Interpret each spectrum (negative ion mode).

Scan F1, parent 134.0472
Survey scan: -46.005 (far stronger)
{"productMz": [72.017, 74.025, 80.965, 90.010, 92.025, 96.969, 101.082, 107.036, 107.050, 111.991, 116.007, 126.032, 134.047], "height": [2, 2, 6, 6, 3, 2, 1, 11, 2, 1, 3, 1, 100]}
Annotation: Ion formula C5H4N5-; adduct and structure open. Observed at 1089 s. Collision energy 40.

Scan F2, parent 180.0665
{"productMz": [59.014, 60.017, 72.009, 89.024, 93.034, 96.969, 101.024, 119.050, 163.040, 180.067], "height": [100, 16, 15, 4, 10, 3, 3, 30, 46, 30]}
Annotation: Precursor loses NH3 to 163.040. Small ions: 93.034 C6H5O-, 72.009 C2H2NO2-, 59.014 C2H3O2-. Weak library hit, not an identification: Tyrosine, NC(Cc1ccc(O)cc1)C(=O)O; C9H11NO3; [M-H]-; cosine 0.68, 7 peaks. The spectrum may be mixed. Observed at 1113 s. Collision energy 40.

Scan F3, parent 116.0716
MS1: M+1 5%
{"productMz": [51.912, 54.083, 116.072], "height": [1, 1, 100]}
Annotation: Ion formula C5H10NO2-; adduct and structure open. This scan alone may not settle the call. Observed at 1091 s. Collision energy 40.

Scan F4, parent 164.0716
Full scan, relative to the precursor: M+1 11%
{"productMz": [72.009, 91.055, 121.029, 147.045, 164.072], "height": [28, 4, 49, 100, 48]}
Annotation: [M-H]- of C9H11NO2; best candidate, uncertain: Phenylalanine, NC(Cc1ccccc1)C(=O)O. Estimated probability 0.54. Observed at 1128 s. Collision energy 40.
Annotated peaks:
- 72.009: C2H2NO2- (C7H8 lost)
- 121.029: C7H5O2- (C2H5N lost)
- 147.045: C9H7O2- (NH3 lost)
- 164.072: C9H10NO2- precursor
Structure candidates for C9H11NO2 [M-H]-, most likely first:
- Phenylalanine, NC(Cc1ccccc1)C(=O)O, p=0.54
- none of these, p=0.46

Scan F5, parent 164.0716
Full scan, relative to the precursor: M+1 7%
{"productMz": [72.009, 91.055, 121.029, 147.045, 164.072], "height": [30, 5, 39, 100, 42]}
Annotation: [M-H]- of C9H11NO2; best candidate, uncertain: Phenylalanine, NC(Cc1ccccc1)C(=O)O. Estimated probability 0.54. Observed at 1105 s. Collision energy 40.
Annotated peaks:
- 72.009: C2H2NO2- (C7H8 lost)
- 91.055: C7H7- (C2H3NO2 lost)
- 121.029: C7H5O2- (C2H5N lost)
- 147.045: C9H7O2- (NH3 lost)
- 164.072: C9H10NO2- precursor
Structure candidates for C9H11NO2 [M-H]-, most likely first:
- Phenylalanine, NC(Cc1ccccc1)C(=O)O, p=0.54
- none of these, p=0.46

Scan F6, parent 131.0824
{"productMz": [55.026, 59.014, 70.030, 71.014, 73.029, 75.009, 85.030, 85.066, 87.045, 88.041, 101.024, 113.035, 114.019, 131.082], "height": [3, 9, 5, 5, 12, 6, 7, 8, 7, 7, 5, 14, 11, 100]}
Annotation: Small ions: 88.041 C3H6NO2-, 87.045 C4H7O2-, 85.066 C5H9O-, 85.030 C4H5O2-, 73.029 C3H5O2-, 71.014 C3H3O2-, 70.030 C3H4NO-, 59.014 C2H3O2-. The spectrum may be mixed. Observed at 1066 s. Collision energy 40.

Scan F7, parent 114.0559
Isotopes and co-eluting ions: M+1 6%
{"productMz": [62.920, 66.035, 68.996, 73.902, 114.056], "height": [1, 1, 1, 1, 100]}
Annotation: Best ion formula, uncertain: C5H8NO2-. Observed at 1119 s. Collision energy 40.

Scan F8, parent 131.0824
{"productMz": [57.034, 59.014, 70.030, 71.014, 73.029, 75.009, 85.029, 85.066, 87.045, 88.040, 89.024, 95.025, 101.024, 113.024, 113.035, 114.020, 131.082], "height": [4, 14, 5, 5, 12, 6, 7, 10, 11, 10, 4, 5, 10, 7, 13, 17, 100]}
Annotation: Small ions: 88.040 C3H6NO2-, 87.045 C4H7O2-, 85.066 C5H9O-, 85.029 C4H5O2-, 73.029 C3H5O2-, 71.014 C3H3O2-, 70.030 C3H4NO-, 59.014 C2H3O2-, 57.034 C3H5O-. The spectrum may be mixed. Observed at 1089 s. Collision energy 40.

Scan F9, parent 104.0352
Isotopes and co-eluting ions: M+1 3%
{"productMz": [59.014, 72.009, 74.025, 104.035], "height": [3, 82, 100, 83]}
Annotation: Tentatively SERINE, NC(CO)C(=O)O or a related isomer (C3H7NO3, [M-H]-). Estimated probability 0.62. Observed at 1129 s. Collision energy 40.
Annotated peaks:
- 72.009: C2H2NO2- (CH4O lost)
- 74.025: C2H4NO2- (CH2O lost)
- 104.035: C3H6NO3- precursor
Structure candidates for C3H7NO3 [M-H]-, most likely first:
- SERINE, NC(CO)C(=O)O, p=0.44
- none of these, p=0.56

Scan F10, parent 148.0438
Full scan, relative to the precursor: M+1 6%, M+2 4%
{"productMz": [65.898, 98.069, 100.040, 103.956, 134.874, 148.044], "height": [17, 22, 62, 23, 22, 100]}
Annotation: C5H10NO2S-; most likely C5H11NO2S as [M-H]-. No structure assigned. Observed at 1095 s. Collision energy 40.

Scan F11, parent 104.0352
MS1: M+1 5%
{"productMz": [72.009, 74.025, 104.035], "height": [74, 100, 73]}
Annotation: Tentatively SERINE, NC(CO)C(=O)O or a related isomer (C3H7NO3, [M-H]-). Class: Carboxylic acids and derivatives. Estimated probability 0.62. Observed at 1070 s. Collision energy 40.
Annotated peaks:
- 72.009: C2H2NO2- (CH4O lost)
- 74.025: C2H4NO2- (CH2O lost)
- 104.035: C3H6NO3- precursor
Structure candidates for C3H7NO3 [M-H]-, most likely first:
- SERINE, NC(CO)C(=O)O, p=0.44
- none of these, p=0.56

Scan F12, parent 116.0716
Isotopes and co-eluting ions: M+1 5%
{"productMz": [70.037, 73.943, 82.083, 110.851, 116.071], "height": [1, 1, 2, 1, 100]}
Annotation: Best ion formula, uncertain: C5H10NO2-. Observed at 1127 s. Collision energy 40.

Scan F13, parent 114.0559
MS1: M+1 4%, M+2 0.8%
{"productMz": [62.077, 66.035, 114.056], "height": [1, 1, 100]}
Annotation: C5H8NO2-; most likely C5H9NO2 as [M-H]-. No structure assigned. This scan alone may not settle the call. Estimated probability 0.82. Observed at 1107 s. Collision energy 40.
Annotated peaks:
- 66.035: C4H4N- (CH4O2 lost)
- 114.056: C5H8NO2- precursor

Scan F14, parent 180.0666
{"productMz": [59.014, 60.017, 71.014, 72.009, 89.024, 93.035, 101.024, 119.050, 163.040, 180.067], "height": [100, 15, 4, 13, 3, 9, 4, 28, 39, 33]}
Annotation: Precursor loses NH3 to 163.040. Small ions: 93.035 C6H5O-, 72.009 C2H2NO2-, 59.014 C2H3O2-. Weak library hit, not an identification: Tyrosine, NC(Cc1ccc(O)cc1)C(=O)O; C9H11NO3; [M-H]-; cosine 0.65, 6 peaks. The spectrum may be mixed. Observed at 1089 s. Collision energy 40.

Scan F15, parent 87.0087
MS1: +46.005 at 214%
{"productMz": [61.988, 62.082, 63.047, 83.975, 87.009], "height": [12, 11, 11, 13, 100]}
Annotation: Best ion formula, uncertain: C3H3O3-. Observed at 1089 s. Collision energy 40.

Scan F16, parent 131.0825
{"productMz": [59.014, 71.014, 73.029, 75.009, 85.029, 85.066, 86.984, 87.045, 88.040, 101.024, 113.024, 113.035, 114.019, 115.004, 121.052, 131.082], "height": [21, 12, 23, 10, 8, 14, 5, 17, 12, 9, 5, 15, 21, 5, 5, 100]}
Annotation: Small ions: 88.040 C3H6NO2-, 87.045 C4H7O2-, 85.066 C5H9O-, 85.029 C4H5O2-, 73.029 C3H5O2-, 71.014 C3H3O2-, 59.014 C2H3O2-. The spectrum may be mixed. Observed at 1113 s. Collision energy 40.

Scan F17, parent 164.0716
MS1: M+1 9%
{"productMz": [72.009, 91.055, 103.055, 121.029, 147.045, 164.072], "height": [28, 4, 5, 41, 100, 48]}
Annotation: [M-H]- of C9H11NO2; best candidate, uncertain: Phenylalanine, NC(Cc1ccccc1)C(=O)O. Estimated probability 0.54. Observed at 1093 s. Collision energy 40.
Annotated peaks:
- 72.009: C2H2NO2- (C7H8 lost)
- 103.055: C8H7- (CH3NO2 lost)
- 121.029: C7H5O2- (C2H5N lost)
- 147.045: C9H7O2- (NH3 lost)
- 164.072: C9H10NO2- precursor
Structure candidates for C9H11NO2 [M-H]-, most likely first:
- Phenylalanine, NC(Cc1ccccc1)C(=O)O, p=0.54
- none of these, p=0.46

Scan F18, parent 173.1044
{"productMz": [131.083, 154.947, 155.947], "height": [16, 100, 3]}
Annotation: Best ion formula, uncertain: C6H13N4O2-. This spectrum alone may not be enough to confirm it. Some main peaks are unassigned, so the spectrum may be mixed. The spectrum may be mixed. Observed at 1076 s. Collision energy 40.

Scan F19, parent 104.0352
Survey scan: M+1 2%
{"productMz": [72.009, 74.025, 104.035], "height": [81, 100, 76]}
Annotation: Tentatively SERINE, NC(CO)C(=O)O or a related isomer (C3H7NO3, [M-H]-). Estimated probability 0.62. Observed at 1117 s. Collision energy 40.
Annotated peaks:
- 72.009: C2H2NO2- (CH4O lost)
- 74.025: C2H4NO2- (CH2O lost)
- 104.035: C3H6NO3- precursor
Structure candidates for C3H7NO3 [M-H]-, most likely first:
- SERINE, NC(CO)C(=O)O, p=0.44
- none of these, p=0.56

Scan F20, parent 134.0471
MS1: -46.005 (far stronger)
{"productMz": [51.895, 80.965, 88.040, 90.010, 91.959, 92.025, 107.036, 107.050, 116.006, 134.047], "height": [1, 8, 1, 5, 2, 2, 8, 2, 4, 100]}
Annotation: Ion formula C5H4N5-; adduct and structure open. Observed at 1125 s. Collision energy 40.

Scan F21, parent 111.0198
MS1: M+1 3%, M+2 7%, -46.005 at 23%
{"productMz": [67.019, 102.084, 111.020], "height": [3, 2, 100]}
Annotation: Ion formula C4H3N2O2-; adduct and structure open. This scan alone may not settle the call. Observed at 1123 s. Collision energy 40.

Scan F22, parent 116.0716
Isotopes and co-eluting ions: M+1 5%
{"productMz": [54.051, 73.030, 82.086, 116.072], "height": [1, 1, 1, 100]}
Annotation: Ion formula C5H10NO2-; adduct and structure open. Observed at 1079 s. Collision energy 40.

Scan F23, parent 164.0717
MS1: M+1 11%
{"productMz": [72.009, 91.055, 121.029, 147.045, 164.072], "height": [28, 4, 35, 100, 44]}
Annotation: [M-H]- of C9H11NO2; best candidate, uncertain: Phenylalanine, NC(Cc1ccccc1)C(=O)O. Estimated probability 0.54. Observed at 1081 s. Collision energy 40.
Annotated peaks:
- 72.009: C2H2NO2- (C7H8 lost)
- 91.055: C7H7- (C2H3NO2 lost)
- 121.029: C7H5O2- (C2H5N lost)
- 147.045: C9H7O2- (NH3 lost)
- 164.072: C9H10NO2- precursor
Structure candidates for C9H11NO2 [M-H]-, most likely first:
- Phenylalanine, NC(Cc1ccccc1)C(=O)O, p=0.54
- none of these, p=0.46

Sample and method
Study organism: Homo sapiens
Instrument: Thermo Q Exactive Plus Orbitrap
Run details: chromatography: HILIC; Water''s Xbridge amide (100 x 3mm, 3.5 um); material: Brain
Data set: Title: Myeloid cell-derived creatine in the hypoxic niche promotes glioblastoma growth
